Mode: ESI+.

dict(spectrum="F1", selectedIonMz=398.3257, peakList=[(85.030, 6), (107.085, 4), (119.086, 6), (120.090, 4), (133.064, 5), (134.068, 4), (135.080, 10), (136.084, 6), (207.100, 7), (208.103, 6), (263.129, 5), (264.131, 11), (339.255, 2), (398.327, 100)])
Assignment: Low-mass fragments fit 107.085 C8H11+. No confident formula. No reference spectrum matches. RT = 1.1 min

dict(spectrum="F2", selectedIonMz=520.3398, peakList=[(86.097, 1, "C5H12N+"), (104.108, 6, "C5H14NO+"), (125.000, 1, "C2H6O4P+"), (184.073, 25, "C5H15NO4P+"), (337.276, 1, "C21H37O3+"), (460.252, 1), (461.253, 6), (502.330, 12, "C26H49NO6P+"), (518.687, 1), (520.340, 100, "C26H51NO7P+ (precursor)")])
Assignment: A weak lead: LPC 18:2, C26H50NO7P, [M+H]+. Confidence 0.57. RT = 1.5 min

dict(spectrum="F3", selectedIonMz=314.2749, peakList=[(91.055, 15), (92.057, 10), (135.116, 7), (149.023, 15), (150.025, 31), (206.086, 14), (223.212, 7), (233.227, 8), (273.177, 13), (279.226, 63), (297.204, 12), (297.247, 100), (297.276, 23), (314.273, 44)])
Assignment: Mass differences fit NH3 to 297.247. No confident formula. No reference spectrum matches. RT = 1.5 min

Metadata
Run type: pooled QC
Method: positive mode
Dataset: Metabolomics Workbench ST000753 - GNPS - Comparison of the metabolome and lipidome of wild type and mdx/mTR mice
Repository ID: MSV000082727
